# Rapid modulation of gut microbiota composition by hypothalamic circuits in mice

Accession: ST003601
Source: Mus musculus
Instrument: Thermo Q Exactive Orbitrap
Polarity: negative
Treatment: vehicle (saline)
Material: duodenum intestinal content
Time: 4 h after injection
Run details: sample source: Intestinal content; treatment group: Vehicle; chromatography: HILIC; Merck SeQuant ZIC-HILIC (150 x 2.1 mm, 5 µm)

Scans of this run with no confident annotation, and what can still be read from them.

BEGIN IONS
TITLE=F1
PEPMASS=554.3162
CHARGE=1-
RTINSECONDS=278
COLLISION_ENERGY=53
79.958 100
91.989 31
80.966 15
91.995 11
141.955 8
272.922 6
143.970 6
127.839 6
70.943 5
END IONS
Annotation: Ion C29H48NO7S-, likely [M-H]- of C29H49NO7S; structure open. Class: Steroids and steroid derivatives. This scan alone may not settle the call.
Assigned peaks: 80.966: HO3S-

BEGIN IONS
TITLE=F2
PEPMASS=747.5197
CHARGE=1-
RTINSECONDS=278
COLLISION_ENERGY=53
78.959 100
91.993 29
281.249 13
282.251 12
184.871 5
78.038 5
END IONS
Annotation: Probably PA 36:1, C39H75O8P, as [M+HCOO]-. This scan alone may not settle the call.
Assigned peaks: 281.249: C18H33O2-; 78.959: O3P-

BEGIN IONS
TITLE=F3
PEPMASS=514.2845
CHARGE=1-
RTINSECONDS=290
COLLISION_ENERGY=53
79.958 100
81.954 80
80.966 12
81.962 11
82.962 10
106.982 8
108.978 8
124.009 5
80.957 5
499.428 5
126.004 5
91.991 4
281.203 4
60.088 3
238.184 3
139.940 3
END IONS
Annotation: [M-H]- of C26H45NO7S; probably Taurocholic acid, CC(CCC(=O)NCCS(=O)(=O)O)C1CCC2C3C(O)CC4CC(O)CCC4(C)C3CC(O)C12C or a near isomer. Class: Steroids and steroid derivatives.
Assigned peaks: 126.004: CH4NO6-; 108.978: CHO6-; 106.982: C2H3O3S-; 80.966: HO3S-
Possible structures for C26H45NO7S [M-H]- (probability): taurohyocholic acid, CC(CCC(=O)NCCS(=O)(=O)O)C1CCC2C3C(O)C(O)C4CC(O)CCC4(C)C3CCC12C, p=0.07; Taurocholic acid, CC(CCC(=O)NCCS(=O)(=O)O)C1CCC2C3C(O)CC4CC(O)CCC4(C)C3CC(O)C12C, p=0.06; CC(CCC(=O)NCCS(=O)(=O)O)C1CCC2C3(O)CCC4CC(O)CCC4(C)C3CC(O)C12C, p=0.04; other, p=0.83

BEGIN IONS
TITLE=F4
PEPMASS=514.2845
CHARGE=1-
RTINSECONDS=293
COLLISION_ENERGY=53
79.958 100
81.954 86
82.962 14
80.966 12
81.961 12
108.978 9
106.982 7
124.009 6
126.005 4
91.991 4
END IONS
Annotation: [M-H]- of C26H45NO7S; probably Taurocholic acid, CC(CCC(=O)NCCS(=O)(=O)O)C1CCC2C3C(O)CC4CC(O)CCC4(C)C3CC(O)C12C or a near isomer. Class: Steroids and steroid derivatives.
Assigned peaks: 126.005: CH4NO6-; 124.009: C2H6NO3S-; 108.978: CHO6-; 106.982: C2H3O3S-; 80.966: HO3S-
Possible structures for C26H45NO7S [M-H]- (probability): taurohyocholic acid, CC(CCC(=O)NCCS(=O)(=O)O)C1CCC2C3C(O)C(O)C4CC(O)CCC4(C)C3CCC12C, p=0.07; Taurocholic acid, CC(CCC(=O)NCCS(=O)(=O)O)C1CCC2C3C(O)CC4CC(O)CCC4(C)C3CC(O)C12C, p=0.06; CC(CCC(=O)NCCS(=O)(=O)O)C1CCC2C3(O)CCC4CC(O)CCC4(C)C3CC(O)C12C, p=0.04; other, p=0.83

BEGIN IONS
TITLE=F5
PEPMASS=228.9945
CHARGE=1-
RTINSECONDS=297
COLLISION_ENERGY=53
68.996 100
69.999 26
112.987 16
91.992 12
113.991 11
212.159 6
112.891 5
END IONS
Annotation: Ion formula C4H3F6O4-; adduct and structure open. Class: Organooxygen compounds. This scan alone may not settle the call.
Assigned peaks: 68.996: CF3- (C3H3F3O4 lost)

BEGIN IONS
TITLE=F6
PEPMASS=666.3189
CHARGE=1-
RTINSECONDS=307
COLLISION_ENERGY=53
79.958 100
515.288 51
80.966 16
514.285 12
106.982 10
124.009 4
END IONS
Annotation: Tentative formulas, best first: C37H46F2N3O4S- (score 0.39, explains 71%).

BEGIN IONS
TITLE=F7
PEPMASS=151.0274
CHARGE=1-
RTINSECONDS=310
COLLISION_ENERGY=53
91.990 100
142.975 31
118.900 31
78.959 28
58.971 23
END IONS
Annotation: Reads as inorganic or metal-containing ion.

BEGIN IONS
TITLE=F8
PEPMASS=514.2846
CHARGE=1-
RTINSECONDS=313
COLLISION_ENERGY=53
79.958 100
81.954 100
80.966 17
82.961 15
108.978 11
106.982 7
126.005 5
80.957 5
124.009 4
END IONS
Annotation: [M-H]- of C26H45NO7S; probably Taurocholic acid, CC(CCC(=O)NCCS(=O)(=O)O)C1CCC2C3C(O)CC4CC(O)CCC4(C)C3CC(O)C12C or a near isomer. Class: Steroids and steroid derivatives.
Assigned peaks: 126.005: CH4NO6-; 108.978: CHO6-; 106.982: C2H3O3S-; 80.966: HO3S-
Possible structures for C26H45NO7S [M-H]- (probability): taurohyocholic acid, CC(CCC(=O)NCCS(=O)(=O)O)C1CCC2C3C(O)C(O)C4CC(O)CCC4(C)C3CCC12C, p=0.07; Taurocholic acid, CC(CCC(=O)NCCS(=O)(=O)O)C1CCC2C3C(O)CC4CC(O)CCC4(C)C3CC(O)C12C, p=0.06; CC(CCC(=O)NCCS(=O)(=O)O)C1CCC2C3(O)CCC4CC(O)CCC4(C)C3CC(O)C12C, p=0.04; other, p=0.83

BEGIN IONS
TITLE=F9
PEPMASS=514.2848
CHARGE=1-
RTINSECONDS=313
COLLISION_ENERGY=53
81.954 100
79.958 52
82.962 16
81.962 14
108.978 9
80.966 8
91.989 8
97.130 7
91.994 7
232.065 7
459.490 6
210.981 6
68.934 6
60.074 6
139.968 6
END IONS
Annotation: Ion formula probably C26H44NO7S-. Some main peaks are unassigned, so the spectrum may be mixed.

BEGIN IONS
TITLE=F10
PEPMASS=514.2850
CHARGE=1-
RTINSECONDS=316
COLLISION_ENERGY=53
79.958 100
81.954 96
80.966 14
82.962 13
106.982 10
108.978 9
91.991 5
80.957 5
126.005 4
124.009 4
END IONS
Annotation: [M-H]- of C26H45NO7S; probably Taurocholic acid, CC(CCC(=O)NCCS(=O)(=O)O)C1CCC2C3C(O)CC4CC(O)CCC4(C)C3CC(O)C12C or a near isomer.

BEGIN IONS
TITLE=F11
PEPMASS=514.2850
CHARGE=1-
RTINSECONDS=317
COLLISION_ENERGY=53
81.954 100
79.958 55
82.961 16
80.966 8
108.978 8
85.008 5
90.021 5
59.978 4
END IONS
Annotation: Ion formula probably C26H44NO7S-. Some main peaks are unassigned, so the spectrum may be mixed.

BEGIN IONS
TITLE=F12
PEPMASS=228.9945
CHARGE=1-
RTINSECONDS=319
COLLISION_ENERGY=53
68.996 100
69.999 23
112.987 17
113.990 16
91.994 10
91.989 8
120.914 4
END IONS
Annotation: Ion formula C4H3F6O4-; adduct and structure open. Class: Organooxygen compounds. This scan alone may not settle the call.
Assigned peaks: 68.996: CF3- (C3H3F3O4 lost)

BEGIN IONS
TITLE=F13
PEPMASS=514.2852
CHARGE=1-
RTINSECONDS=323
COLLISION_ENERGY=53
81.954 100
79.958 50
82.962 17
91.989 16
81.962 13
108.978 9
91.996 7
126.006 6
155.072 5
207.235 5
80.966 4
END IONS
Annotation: Ion formula probably C26H44NO7S-. Some main peaks are unassigned, so the spectrum may be mixed.

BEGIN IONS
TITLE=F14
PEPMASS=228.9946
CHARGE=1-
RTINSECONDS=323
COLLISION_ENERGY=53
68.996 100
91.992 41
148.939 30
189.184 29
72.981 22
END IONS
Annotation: Ion formula C4H3F6O4-; adduct and structure open. Class: Organooxygen compounds. This scan alone may not settle the call.
Assigned peaks: 68.996: CF3- (C3H3F3O4 lost)

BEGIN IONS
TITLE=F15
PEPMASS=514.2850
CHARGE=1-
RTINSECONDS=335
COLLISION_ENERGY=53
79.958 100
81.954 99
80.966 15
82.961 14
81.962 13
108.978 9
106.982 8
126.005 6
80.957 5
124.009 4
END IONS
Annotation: [M-H]- of C26H45NO7S; probably Taurocholic acid, CC(CCC(=O)NCCS(=O)(=O)O)C1CCC2C3C(O)CC4CC(O)CCC4(C)C3CC(O)C12C or a near isomer. Some main peaks are unassigned, so the spectrum may be mixed.

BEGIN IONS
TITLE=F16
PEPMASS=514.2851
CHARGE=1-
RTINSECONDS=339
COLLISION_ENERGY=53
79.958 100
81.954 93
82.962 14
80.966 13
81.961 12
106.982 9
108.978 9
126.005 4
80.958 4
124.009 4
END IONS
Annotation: [M-H]- of C26H45NO7S; probably Taurocholic acid, CC(CCC(=O)NCCS(=O)(=O)O)C1CCC2C3C(O)CC4CC(O)CCC4(C)C3CC(O)C12C or a near isomer. Some main peaks are unassigned, so the spectrum may be mixed.

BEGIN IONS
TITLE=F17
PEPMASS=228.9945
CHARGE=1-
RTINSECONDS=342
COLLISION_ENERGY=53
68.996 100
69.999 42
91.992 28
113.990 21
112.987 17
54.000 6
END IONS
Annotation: Ion formula C4H3F6O4-; adduct and structure open. Class: Organooxygen compounds. This scan alone may not settle the call.
Assigned peaks: 68.996: CF3- (C3H3F3O4 lost)

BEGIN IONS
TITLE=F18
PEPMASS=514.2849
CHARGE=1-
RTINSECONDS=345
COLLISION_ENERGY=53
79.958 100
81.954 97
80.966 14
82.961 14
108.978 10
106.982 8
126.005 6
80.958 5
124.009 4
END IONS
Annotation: [M-H]- of C26H45NO7S; probably Taurocholic acid, CC(CCC(=O)NCCS(=O)(=O)O)C1CCC2C3C(O)CC4CC(O)CCC4(C)C3CC(O)C12C or a near isomer. Class: Steroids and steroid derivatives.
Assigned peaks: 126.005: CH4NO6-; 108.978: CHO6-; 80.966: HO3S-
Possible structures for C26H45NO7S [M-H]- (probability): taurohyocholic acid, CC(CCC(=O)NCCS(=O)(=O)O)C1CCC2C3C(O)C(O)C4CC(O)CCC4(C)C3CCC12C, p=0.07; Taurocholic acid, CC(CCC(=O)NCCS(=O)(=O)O)C1CCC2C3C(O)CC4CC(O)CCC4(C)C3CC(O)C12C, p=0.06; CC(CCC(=O)NCCS(=O)(=O)O)C1CCC2C3(O)CCC4CC(O)CCC4(C)C3CC(O)C12C, p=0.04; other, p=0.83

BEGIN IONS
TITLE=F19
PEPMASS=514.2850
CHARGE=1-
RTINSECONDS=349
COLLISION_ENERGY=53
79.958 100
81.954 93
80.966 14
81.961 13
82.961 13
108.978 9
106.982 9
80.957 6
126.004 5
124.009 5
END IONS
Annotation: [M-H]- of C26H45NO7S; probably Taurocholic acid, CC(CCC(=O)NCCS(=O)(=O)O)C1CCC2C3C(O)CC4CC(O)CCC4(C)C3CC(O)C12C or a near isomer. Some main peaks are unassigned, so the spectrum may be mixed.

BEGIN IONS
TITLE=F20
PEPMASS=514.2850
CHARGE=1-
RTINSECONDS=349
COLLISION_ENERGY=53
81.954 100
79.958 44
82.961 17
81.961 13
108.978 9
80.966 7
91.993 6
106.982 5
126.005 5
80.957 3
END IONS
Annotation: Ion formula probably C26H44NO7S-. Some main peaks are unassigned, so the spectrum may be mixed.

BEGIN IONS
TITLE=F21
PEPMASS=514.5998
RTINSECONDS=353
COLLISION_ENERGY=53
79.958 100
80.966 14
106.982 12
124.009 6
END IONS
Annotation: Reads as inorganic or metal-containing ion. The spectrum may be mixed.

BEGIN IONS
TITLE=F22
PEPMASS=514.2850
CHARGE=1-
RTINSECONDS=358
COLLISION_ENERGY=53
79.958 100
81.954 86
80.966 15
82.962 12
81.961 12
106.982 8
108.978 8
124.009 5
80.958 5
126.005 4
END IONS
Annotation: [M-H]- of C26H45NO7S; probably Taurocholic acid, CC(CCC(=O)NCCS(=O)(=O)O)C1CCC2C3C(O)CC4CC(O)CCC4(C)C3CC(O)C12C or a near isomer. Class: Steroids and steroid derivatives.
Assigned peaks: 126.005: CH4NO6-; 108.978: CHO6-; 80.966: HO3S-
Possible structures for C26H45NO7S [M-H]- (probability): taurohyocholic acid, CC(CCC(=O)NCCS(=O)(=O)O)C1CCC2C3C(O)C(O)C4CC(O)CCC4(C)C3CCC12C, p=0.07; Taurocholic acid, CC(CCC(=O)NCCS(=O)(=O)O)C1CCC2C3C(O)CC4CC(O)CCC4(C)C3CC(O)C12C, p=0.06; CC(CCC(=O)NCCS(=O)(=O)O)C1CCC2C3(O)CCC4CC(O)CCC4(C)C3CC(O)C12C, p=0.04; other, p=0.83

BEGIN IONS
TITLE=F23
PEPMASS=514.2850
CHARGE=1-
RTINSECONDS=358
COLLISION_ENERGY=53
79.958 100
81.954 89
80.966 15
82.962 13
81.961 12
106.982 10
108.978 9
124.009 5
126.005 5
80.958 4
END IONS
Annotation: [M-H]- of C26H45NO7S; probably Taurocholic acid, CC(CCC(=O)NCCS(=O)(=O)O)C1CCC2C3C(O)CC4CC(O)CCC4(C)C3CC(O)C12C or a near isomer. Class: Steroids and steroid derivatives.
Assigned peaks: 126.005: CH4NO6-; 108.978: CHO6-; 80.966: HO3S-
Possible structures for C26H45NO7S [M-H]- (probability): taurohyocholic acid, CC(CCC(=O)NCCS(=O)(=O)O)C1CCC2C3C(O)C(O)C4CC(O)CCC4(C)C3CCC12C, p=0.07; Taurocholic acid, CC(CCC(=O)NCCS(=O)(=O)O)C1CCC2C3C(O)CC4CC(O)CCC4(C)C3CC(O)C12C, p=0.06; CC(CCC(=O)NCCS(=O)(=O)O)C1CCC2C3(O)CCC4CC(O)CCC4(C)C3CC(O)C12C, p=0.04; other, p=0.83

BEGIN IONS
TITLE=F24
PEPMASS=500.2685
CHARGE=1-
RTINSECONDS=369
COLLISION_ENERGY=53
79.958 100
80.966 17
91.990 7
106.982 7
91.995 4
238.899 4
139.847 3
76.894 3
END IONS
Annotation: [M-H]- of C25H43NO7S; probably CC(CC(=O)NCCS(=O)(=O)O)C1CCC2C3C(O)CC4CC(O)CCC4(C)C3CC(O)C12C or a near isomer. Class: Steroids and steroid derivatives.
Assigned peaks: 80.966: HO3S-
Possible structures for C25H43NO7S [M-H]- (probability): CC(CC(=O)NCCS(=O)(=O)O)C1CCC2C3C(O)CC4CC(O)CCC4(C)C3CC(O)C12C, p=0.16; CC(CC(=O)NCCS(=O)(=O)O)C1CCC2C3C(O)C(O)C4CC(O)CCC4(C)C3CCC12C (in silico), p=0.04; CC12CCC(O)CC1CC(O)C1C2CC(O)C2(C)C(CCCC(=O)NCCS(=O)(=O)O)CCC12, p=0.03; other, p=0.77

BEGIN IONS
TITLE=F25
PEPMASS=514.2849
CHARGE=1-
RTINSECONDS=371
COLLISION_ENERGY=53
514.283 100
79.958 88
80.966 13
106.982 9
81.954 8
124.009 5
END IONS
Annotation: [M-H]- of C26H45NO7S; probably Taurocholic acid, CC(CCC(=O)NCCS(=O)(=O)O)C1CCC2C3C(O)CC4CC(O)CCC4(C)C3CC(O)C12C or a near isomer. Class: Steroids and steroid derivatives.
Assigned peaks: 514.283: C26H44NO7S- (precursor); 80.966: HO3S-
Possible structures for C26H45NO7S [M-H]- (probability): taurohyocholic acid, CC(CCC(=O)NCCS(=O)(=O)O)C1CCC2C3C(O)C(O)C4CC(O)CCC4(C)C3CCC12C, p=0.07; Taurocholic acid, CC(CCC(=O)NCCS(=O)(=O)O)C1CCC2C3C(O)CC4CC(O)CCC4(C)C3CC(O)C12C, p=0.06; CC(CCC(=O)NCCS(=O)(=O)O)C1CCC2C3(O)CCC4CC(O)CCC4(C)C3CC(O)C12C, p=0.04; other, p=0.83
